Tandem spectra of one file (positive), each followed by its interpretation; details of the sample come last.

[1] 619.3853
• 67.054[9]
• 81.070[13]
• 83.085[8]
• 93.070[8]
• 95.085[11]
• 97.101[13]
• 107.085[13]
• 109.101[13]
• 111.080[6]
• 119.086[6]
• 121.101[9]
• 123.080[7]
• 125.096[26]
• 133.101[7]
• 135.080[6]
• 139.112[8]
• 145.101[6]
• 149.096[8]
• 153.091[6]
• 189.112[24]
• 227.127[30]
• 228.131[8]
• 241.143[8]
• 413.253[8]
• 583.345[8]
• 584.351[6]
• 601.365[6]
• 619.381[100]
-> Low-mass fragments fit 149.096 C10H13O+, 145.101 C11H13+, 139.112 C9H15O+, 135.080 C9H11O+, 133.101 C10H13+, 119.086 C9H11+, 111.080 C7H11O+, 109.101 C8H13+, 107.085 C8H11+, 97.101 C7H13+, 95.085 C7H11+, 93.070 C7H9+, 83.085 C6H11+, 81.070 C6H9+, 67.054 C5H7+. Formula candidates: C35H55O9+ (score 0.19, explains 92%). Elutes at 6.4 min.

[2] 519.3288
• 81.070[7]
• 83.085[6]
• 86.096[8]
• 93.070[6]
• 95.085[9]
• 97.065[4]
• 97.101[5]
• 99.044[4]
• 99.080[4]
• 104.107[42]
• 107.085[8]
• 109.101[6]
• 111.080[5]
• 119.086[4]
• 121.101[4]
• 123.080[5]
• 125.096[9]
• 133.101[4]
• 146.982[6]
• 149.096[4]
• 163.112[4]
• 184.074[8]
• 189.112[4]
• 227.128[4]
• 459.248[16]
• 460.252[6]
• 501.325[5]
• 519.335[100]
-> Low-mass fragments fit 163.112 C11H15O+, 149.096 C10H13O+, 133.101 C10H13+, 119.086 C9H11+, 111.080 C7H11O+, 109.101 C8H13+, 107.085 C8H11+, 104.107 C5H14NO+, 99.080 C6H11O+, 99.044 C5H7O2+, 97.101 C7H13+, 97.065 C6H9O+, 95.085 C7H11+, 93.070 C7H9+, 86.096 C5H12N+, 83.085 C6H11+, 81.070 C6H9+. Possible markers: 104.107 (choline). Elutes at 6.5 min.

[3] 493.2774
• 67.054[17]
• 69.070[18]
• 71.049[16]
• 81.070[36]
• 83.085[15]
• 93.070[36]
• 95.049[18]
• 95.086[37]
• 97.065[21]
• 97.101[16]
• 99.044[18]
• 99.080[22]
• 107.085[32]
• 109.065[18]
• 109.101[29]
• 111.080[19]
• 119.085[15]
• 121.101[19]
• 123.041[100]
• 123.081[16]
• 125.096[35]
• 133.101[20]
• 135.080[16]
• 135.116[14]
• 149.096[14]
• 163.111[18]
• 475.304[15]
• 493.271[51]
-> Low-mass fragments fit 163.111 C11H15O+, 149.096 C10H13O+, 135.116 C10H15+, 135.080 C9H11O+, 133.101 C10H13+, 119.085 C9H11+, 111.080 C7H11O+, 109.101 C8H13+, 109.065 C7H9O+, 107.085 C8H11+, 99.080 C6H11O+, 99.044 C5H7O2+, 97.101 C7H13+, 97.065 C6H9O+, 95.086 C7H11+, 95.049 C6H7O+, 93.070 C7H9+, 83.085 C6H11+, 81.070 C6H9+, 71.049 C4H7O+, 69.070 C5H9+, 67.054 C5H7+. Formula candidates: C25H42NaO8+ (score 0.12, explains 100%). Elutes at 6.5 min.

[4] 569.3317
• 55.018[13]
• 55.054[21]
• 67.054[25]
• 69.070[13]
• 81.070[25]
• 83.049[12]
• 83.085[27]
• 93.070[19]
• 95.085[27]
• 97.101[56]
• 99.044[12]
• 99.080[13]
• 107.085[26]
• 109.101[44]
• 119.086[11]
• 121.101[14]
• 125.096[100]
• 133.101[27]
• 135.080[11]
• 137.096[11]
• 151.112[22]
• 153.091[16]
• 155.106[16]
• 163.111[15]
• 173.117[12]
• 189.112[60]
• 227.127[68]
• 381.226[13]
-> Formula candidates: C30H49O10+ (score 0.87, explains 100%). Assuming C30H49O10+: assigned ions: 381.226 C21H33O6+, 227.127 C12H19O4+, 189.112 C9H17O4+, 173.117 C9H17O3+, 163.111 C11H15O+, 155.106 C9H15O2+, 153.091 C9H13O2+, 151.112 C10H15O+, 137.096 C9H13O+, 135.080 C9H11O+, 133.101 C10H13+, 119.086 C9H11+, 109.101 C8H13+, 107.085 C8H11+, 99.080 C6H11O+, 99.044 C5H7O2+, 97.101 C7H13+, 95.085 C7H11+, 93.070 C7H9+, 83.085 C6H11+, 83.049 C5H7O+, 81.070 C6H9+, 69.070 C5H9+, 67.054 C5H7+, 55.054 C4H7+, 55.018 C3H3O+. Elutes at 6.5 min.

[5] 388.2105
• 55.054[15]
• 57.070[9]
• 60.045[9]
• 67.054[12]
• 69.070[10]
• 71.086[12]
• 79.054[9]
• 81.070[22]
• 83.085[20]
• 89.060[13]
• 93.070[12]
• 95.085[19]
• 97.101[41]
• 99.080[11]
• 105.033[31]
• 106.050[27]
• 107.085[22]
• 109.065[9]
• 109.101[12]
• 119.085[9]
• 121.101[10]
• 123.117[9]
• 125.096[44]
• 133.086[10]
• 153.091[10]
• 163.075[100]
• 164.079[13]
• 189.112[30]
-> Tentative composition C22H30NO5+. This scan alone may not settle the call. Estimated probability 0.83. Elutes at 6.7 min.
Fragment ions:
m/z 189.112 C9H17O4+ (loss of C13H13NO)
m/z 163.075 C10H11O2+
m/z 153.091 C9H13O2+
m/z 123.117 C9H15+
m/z 119.085 C9H11+
m/z 109.101 C8H13+
m/z 109.065 C7H9O+
m/z 107.085 C8H11+
m/z 105.033 C7H5O+
m/z 99.080 C6H11O+
m/z 97.101 C7H13+
m/z 95.085 C7H11+
m/z 93.070 C7H9+
m/z 83.085 C6H11+
m/z 81.070 C6H9+
m/z 79.054 C6H7+
m/z 71.086 C5H11+
m/z 69.070 C5H9+
m/z 67.054 C5H7+
m/z 57.070 C4H9+
m/z 55.054 C4H7+

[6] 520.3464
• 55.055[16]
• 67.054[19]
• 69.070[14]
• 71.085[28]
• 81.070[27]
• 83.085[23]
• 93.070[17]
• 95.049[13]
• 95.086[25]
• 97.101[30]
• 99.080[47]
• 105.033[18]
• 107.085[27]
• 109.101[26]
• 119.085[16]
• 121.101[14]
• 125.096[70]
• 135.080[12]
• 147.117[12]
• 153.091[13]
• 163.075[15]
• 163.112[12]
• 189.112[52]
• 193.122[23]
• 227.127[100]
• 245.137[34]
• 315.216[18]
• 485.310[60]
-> Precursor loses H2O + NH3 to 485.310. Low-mass fragments fit 163.112 C11H15O+, 153.091 C9H13O2+, 147.117 C11H15+, 135.080 C9H11O+, 119.085 C9H11+, 109.101 C8H13+, 107.085 C8H11+, 99.080 C6H11O+, 97.101 C7H13+, 95.086 C7H11+, 95.049 C6H7O+, 93.070 C7H9+, 83.085 C6H11+, 81.070 C6H9+, 71.085 C5H11+, 69.070 C5H9+, 67.054 C5H7+, 55.055 C4H7+. Formula candidates: C26H50NO9+ (score 0.49, explains 100%). Elutes at 6.7 min.

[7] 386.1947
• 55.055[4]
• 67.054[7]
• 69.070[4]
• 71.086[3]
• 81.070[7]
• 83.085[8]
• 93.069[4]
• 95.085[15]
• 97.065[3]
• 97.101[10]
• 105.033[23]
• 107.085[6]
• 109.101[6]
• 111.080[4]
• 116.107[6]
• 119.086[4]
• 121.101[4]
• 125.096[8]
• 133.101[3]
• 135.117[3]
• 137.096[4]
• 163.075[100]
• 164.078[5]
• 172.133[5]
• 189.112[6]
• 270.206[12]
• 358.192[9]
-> Low-mass fragments fit 172.133 C9H18NO2+, 116.107 C6H14NO+, 109.101 C8H13+, 107.085 C8H11+, 97.101 C7H13+, 95.085 C7H11+, 83.085 C6H11+, 81.070 C6H9+, 67.054 C5H7+. Formula candidates: C22H28NO5+ (score 0.17, explains 86%). Elutes at 6.8 min.

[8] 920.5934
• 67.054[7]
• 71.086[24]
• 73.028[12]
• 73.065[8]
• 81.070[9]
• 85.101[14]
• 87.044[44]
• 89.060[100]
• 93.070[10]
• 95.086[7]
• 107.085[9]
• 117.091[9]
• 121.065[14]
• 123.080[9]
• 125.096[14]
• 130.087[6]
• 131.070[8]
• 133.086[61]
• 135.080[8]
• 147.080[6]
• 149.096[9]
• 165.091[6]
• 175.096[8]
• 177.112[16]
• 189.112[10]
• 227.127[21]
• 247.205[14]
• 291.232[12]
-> Tentative composition C45H87NNaO16+. This ion alone may not settle the call. Estimated probability 0.55. Elutes at 6.8 min.
Fragment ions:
m/z 291.232 C19H31O2+
m/z 247.205 C17H27O+
m/z 227.127 C12H19O4+
m/z 189.112 C9H17O4+
m/z 177.112 C8H17O4+
m/z 175.096 C8H15O4+
m/z 165.091 C10H13O2+
m/z 149.096 C10H13O+
m/z 147.080 C10H11O+
m/z 135.080 C9H11O+
m/z 133.086 C6H13O3+
m/z 131.070 C6H11O3+
m/z 130.087 C6H12NO2+
m/z 121.065 C8H9O+
m/z 117.091 C6H13O2+
m/z 107.085 C8H11+
m/z 95.086 C7H11+
m/z 93.070 C7H9+
m/z 89.060 C4H9O2+
m/z 87.044 C4H7O2+
m/z 85.101 C6H13+
m/z 81.070 C6H9+
m/z 73.065 C4H9O+
m/z 73.028 C3H5O2+
m/z 71.086 C5H11+
m/z 67.054 C5H7+

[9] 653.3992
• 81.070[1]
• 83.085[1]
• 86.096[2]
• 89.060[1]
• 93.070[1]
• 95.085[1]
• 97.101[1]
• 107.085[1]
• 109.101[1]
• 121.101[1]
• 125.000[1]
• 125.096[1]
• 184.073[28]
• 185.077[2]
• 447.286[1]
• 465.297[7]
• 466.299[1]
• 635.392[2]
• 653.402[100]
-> Formula candidates: C34H57N2O10+ (score 0.82, explains 91%). Assuming C34H57N2O10+: fragments: 465.297 C25H41N2O6+, 109.101 C8H13+, 107.085 C8H11+, 95.085 C7H11+, 86.096 C5H12N+, 81.070 C6H9+. Elutes at 7.0 min.

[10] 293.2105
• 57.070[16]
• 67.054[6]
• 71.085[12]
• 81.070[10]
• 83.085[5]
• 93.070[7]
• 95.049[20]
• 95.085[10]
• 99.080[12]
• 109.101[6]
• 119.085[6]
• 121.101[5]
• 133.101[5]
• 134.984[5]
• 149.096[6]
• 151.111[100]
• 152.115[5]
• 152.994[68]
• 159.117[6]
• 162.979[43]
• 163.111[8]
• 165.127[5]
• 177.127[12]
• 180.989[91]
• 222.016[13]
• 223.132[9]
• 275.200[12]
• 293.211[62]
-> Ion formula C18H29O3+; adduct and structure open. Elutes at 7.4 min.

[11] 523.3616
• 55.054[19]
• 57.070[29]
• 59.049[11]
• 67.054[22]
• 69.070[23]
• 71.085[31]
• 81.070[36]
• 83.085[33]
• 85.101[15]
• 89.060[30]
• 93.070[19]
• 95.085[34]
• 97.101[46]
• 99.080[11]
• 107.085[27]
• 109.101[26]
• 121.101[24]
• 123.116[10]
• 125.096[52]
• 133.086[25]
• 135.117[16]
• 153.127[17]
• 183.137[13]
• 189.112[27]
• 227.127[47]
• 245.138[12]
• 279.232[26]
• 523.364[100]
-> Tentative composition C30H51O7+. Elutes at 7.5 min.
Fragment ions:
m/z 523.364 C30H51O7+ (precursor)
m/z 279.232 C18H31O2+
m/z 245.138 C12H21O5+
m/z 227.127 C12H19O4+
m/z 189.112 C9H17O4+
m/z 183.137 C11H19O2+
m/z 153.127 C10H17O+
m/z 135.117 C10H15+
m/z 123.116 C9H15+
m/z 109.101 C8H13+
m/z 107.085 C8H11+
m/z 99.080 C6H11O+
m/z 97.101 C7H13+
m/z 95.085 C7H11+
m/z 93.070 C7H9+
m/z 85.101 C6H13+
m/z 83.085 C6H11+
m/z 81.070 C6H9+
m/z 71.085 C5H11+
m/z 69.070 C5H9+
m/z 67.054 C5H7+
m/z 59.049 C3H7O+
m/z 57.070 C4H9+
m/z 55.054 C4H7+

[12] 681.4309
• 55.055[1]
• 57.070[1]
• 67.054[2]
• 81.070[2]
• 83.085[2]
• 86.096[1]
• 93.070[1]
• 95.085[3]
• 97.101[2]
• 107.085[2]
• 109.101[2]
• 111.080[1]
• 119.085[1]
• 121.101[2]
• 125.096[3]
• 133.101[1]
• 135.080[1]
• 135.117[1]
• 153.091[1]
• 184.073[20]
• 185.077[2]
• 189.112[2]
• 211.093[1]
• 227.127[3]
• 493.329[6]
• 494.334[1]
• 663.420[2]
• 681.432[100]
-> Precursor loses H2O to 663.420. Low-mass fragments fit 135.117 C10H15+, 133.101 C10H13+, 119.085 C9H11+, 111.080 C7H11O+, 109.101 C8H13+, 107.085 C8H11+, 97.101 C7H13+, 95.085 C7H11+, 93.070 C7H9+, 86.096 C5H12N+, 83.085 C6H11+, 81.070 C6H9+, 67.054 C5H7+, 57.070 C4H9+. Elutes at 7.5 min.

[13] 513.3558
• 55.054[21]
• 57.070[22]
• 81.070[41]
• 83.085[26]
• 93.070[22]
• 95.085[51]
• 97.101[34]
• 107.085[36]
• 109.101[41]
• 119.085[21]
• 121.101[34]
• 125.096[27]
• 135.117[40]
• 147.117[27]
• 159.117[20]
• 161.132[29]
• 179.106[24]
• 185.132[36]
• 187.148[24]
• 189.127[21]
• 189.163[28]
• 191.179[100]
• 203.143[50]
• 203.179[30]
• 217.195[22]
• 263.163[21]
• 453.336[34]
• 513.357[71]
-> Tentative composition C30H50NaO5+. This scan alone may not settle the call. Estimated probability 0.75. Elutes at 7.5 min.
Fragment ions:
m/z 513.357 C30H50NaO5+ (precursor)
m/z 453.336 C30H45O3+ (loss of H5NaO2)
m/z 263.163 C16H23O3+
m/z 217.195 C16H25+
m/z 203.179 C15H23+
m/z 203.143 C14H19O+
m/z 191.179 C14H23+
m/z 189.163 C14H21+
m/z 189.127 C13H17O+
m/z 187.148 C14H19+
m/z 185.132 C14H17+
m/z 179.106 C11H15O2+
m/z 161.132 C12H17+
m/z 159.117 C12H15+
m/z 147.117 C11H15+
m/z 135.117 C10H15+
m/z 119.085 C9H11+
m/z 109.101 C8H13+
m/z 107.085 C8H11+
m/z 97.101 C7H13+
m/z 95.085 C7H11+
m/z 93.070 C7H9+
m/z 83.085 C6H11+
m/z 81.070 C6H9+
m/z 57.070 C4H9+
m/z 55.054 C4H7+

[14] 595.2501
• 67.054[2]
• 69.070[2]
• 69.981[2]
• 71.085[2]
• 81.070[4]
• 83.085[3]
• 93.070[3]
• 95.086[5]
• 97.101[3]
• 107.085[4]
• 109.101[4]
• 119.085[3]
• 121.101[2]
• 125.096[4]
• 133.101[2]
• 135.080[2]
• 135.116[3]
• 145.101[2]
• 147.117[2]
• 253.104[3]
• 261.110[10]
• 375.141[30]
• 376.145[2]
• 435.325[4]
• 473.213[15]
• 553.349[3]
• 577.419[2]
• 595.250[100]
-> Ion C31H40NaO10+, likely [M+Na]+ of C31H40O10; structure open. Estimated probability 0.84. Elutes at 7.6 min.
Fragment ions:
m/z 595.250 C31H40NaO10+ (precursor)
m/z 473.213 C24H34NaO8+ (loss of C7H6O2)
m/z 375.141 C18H24NaO7+
m/z 261.110 C13H18NaO4+
m/z 253.104 C11H18NaO5+
m/z 147.117 C11H15+
m/z 145.101 C11H13+
m/z 135.116 C10H15+
m/z 135.080 C9H11O+
m/z 133.101 C10H13+
m/z 119.085 C9H11+
m/z 109.101 C8H13+
m/z 107.085 C8H11+
m/z 97.101 C7H13+
m/z 95.086 C7H11+
m/z 93.070 C7H9+
m/z 83.085 C6H11+
m/z 81.070 C6H9+
m/z 71.085 C5H11+
m/z 69.070 C5H9+
m/z 67.054 C5H7+

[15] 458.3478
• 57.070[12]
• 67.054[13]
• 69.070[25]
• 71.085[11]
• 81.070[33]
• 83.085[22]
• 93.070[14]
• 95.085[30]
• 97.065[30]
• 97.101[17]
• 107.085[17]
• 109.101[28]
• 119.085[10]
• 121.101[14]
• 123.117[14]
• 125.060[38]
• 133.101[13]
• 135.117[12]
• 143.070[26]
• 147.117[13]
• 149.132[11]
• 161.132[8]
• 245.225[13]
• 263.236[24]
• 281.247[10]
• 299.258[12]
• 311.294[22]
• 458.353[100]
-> Ion C25H48NO6+, likely [M+NH4]+ of C25H44O6; structure open. Estimated probability 0.80. Elutes at 7.7 min.
Fragment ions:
m/z 311.294 C20H39O2+ (loss of C5H9NO4)
m/z 299.258 C18H35O3+ (loss of C7H13NO3)
m/z 281.247 C18H33O2+ (loss of C7H15NO4)
m/z 263.236 C18H31O+ (loss of C7H17NO5)
m/z 245.225 C18H29+
m/z 161.132 C12H17+
m/z 149.132 C11H17+
m/z 147.117 C11H15+
m/z 143.070 C7H11O3+
m/z 135.117 C10H15+
m/z 133.101 C10H13+
m/z 125.060 C7H9O2+
m/z 123.117 C9H15+
m/z 119.085 C9H11+
m/z 109.101 C8H13+
m/z 107.085 C8H11+
m/z 97.101 C7H13+
m/z 97.065 C6H9O+
m/z 95.085 C7H11+
m/z 93.070 C7H9+
m/z 83.085 C6H11+
m/z 81.070 C6H9+
m/z 71.085 C5H11+
m/z 69.070 C5H9+
m/z 67.054 C5H7+
m/z 57.070 C4H9+

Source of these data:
Mass spectrometer: Q Exactive
This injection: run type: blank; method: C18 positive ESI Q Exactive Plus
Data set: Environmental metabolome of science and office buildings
